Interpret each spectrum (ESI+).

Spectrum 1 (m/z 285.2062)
57.0710 12 C4H9+
71.0866 8 C5H11+
87.0449 34 C4H7O2+
95.0863 7 C7H11+
97.1020 7 C7H13+
101.0606 5 C5H9O2+
115.0394 100 C5H7O3+
116.0428 6
123.1171 5 C9H15+
127.0760 7 C7H11O2+
129.0550 5 C6H9O3+
133.0501 6 C5H9O4+
133.0652 5 C9H9O+
135.1175 4 C10H15+
268.3000 6
285.2067 25 precursor
What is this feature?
Likely formula C16H28O4 ([M+H]+, ion C16H29O4+). Confidence 0.83. RT 13.0 min.

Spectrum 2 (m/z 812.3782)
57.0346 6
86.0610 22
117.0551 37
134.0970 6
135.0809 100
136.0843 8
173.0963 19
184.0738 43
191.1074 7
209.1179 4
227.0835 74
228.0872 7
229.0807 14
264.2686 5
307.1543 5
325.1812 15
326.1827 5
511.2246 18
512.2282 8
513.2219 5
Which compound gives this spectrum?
By mass alone: 134.0970 C9H12N+, 117.0551 C5H9O3+, 86.0610 C4H8NO+, 57.0346 C3H5O+. RT 13.1 min.

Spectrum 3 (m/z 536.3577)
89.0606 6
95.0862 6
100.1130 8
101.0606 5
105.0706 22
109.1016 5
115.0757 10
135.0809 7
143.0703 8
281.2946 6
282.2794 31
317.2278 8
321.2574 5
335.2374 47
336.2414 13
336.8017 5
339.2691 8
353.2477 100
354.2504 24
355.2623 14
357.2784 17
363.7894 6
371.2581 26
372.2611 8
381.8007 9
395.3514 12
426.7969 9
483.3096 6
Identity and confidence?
Best ion formula, uncertain: C30H50NO7+. RT 13.0 min.

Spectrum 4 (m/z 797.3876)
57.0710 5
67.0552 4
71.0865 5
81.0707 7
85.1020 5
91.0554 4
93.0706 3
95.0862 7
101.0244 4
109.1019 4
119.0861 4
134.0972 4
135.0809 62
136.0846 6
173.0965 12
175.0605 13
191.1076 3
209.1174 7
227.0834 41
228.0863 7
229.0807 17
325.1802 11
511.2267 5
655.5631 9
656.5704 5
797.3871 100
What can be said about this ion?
By mass alone: 134.0972 C9H12N+, 119.0861 C9H11+, 109.1019 C8H13+, 101.0244 C4H5O3+, 95.0862 C7H11+, 93.0706 C7H9+, 91.0554 C7H7+, 85.1020 C6H13+, 81.0707 C6H9+, 71.0865 C5H11+, 67.0552 C5H7+, 57.0710 C4H9+. RT 13.0 min.

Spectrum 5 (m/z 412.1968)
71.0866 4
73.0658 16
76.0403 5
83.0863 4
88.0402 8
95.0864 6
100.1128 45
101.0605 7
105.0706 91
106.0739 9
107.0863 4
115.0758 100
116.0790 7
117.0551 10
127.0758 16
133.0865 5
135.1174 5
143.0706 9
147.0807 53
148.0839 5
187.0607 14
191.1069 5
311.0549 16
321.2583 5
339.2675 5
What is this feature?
Ranked ion formulas (unconfirmed): C20H30NO8+ 0.69. Under C20H30NO8+: fragments: 191.1069 C12H15O2+, 187.0607 C8H11O5+, 147.0807 C10H11O+, 135.1174 C10H15+, 133.0865 C6H13O3+, 127.0758 C7H11O2+, 117.0551 C5H9O3+, 115.0758 C6H11O2+, 107.0863 C8H11+, 105.0706 C8H9+, 101.0605 C5H9O2+, 95.0864 C7H11+, 83.0863 C6H11+, 73.0658 C4H9O+, 71.0866 C5H11+. RT 13.1 min.

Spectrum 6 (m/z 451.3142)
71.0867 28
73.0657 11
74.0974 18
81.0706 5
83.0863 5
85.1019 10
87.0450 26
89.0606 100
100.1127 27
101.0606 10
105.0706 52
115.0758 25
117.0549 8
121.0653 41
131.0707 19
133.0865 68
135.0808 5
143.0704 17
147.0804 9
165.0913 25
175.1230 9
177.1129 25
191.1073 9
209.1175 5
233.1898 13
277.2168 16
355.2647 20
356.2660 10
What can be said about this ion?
By mass alone: 133.0865 C6H13O3+, 117.0549 C5H9O3+, 105.0706 C8H9+, 101.0606 C5H9O2+, 100.1127 C6H14N+, 89.0606 C4H9O2+, 87.0450 C4H7O2+, 85.1019 C6H13+, 81.0706 C6H9+, 74.0974 C4H12N+, 73.0657 C4H9O+, 71.0867 C5H11+. Possible markers: 133.0865 (polyethylene glycol unit), 89.0606 (polyethylene glycol unit). Ranked ion formulas (unconfirmed): C25H43N2O5+ 0.13. RT 13.1 min.

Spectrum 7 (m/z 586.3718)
454.2915 6
526.3506 100 C30H49NNaO5+ (loss of C2H4O2)
527.3540 37
528.3568 5
586.3718 63 precursor
Identity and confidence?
Best ion formula, uncertain: C32H53NNaO7+. Confidence 0.61. RT 13.1 min.

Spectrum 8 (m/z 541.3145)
57.0709 5 C4H9+
69.0708 6 C5H9+
71.0865 5 C5H11+
73.0657 6 C4H9O+
89.0606 16
95.0866 2 C7H11+
100.1129 14
105.0706 37 C8H9+
107.0496 5 C7H7O+
115.0758 13 C6H11O2+
117.0550 14 C5H9O3+
121.1017 3 C9H13+
129.0916 6 C7H13O2+
133.0865 6
135.0809 9 C9H11O+
143.0704 6
173.0964 11 C12H13O+
227.0835 29
228.0871 3
229.0804 9
337.2537 2 C24H33O+
355.2634 9
357.2793 3
358.2827 2
397.2721 3 C24H38NaO3+
411.2505 19 C24H36NaO4+
427.3209 2
541.3141 100 precursor
Annotation?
Likely formula C30H46O7 ([M+Na]+, ion C30H46NaO7+). This scan alone may not settle the call. Confidence 0.73. RT 13.1 min.
Chance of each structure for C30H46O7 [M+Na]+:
  Cucurbitacin F, CC(C)(O)C=CC(=O)C(C)(O)C1C(O)CC2(C)C3CC=C4C(CC(O)C(O)C4(C)C)C3(C)C(=O)CC12C, p=0.11
  not listed, p=0.89

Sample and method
Organism or sample type: Fusarium fujikuroi
Mass spectrometer: Q Exactive
Run details: treatment: unconditioned medium control; material: culture extract; medium: high-nitrogen ICI medium (60 mM NH4NO3)
Data set: Fusarium
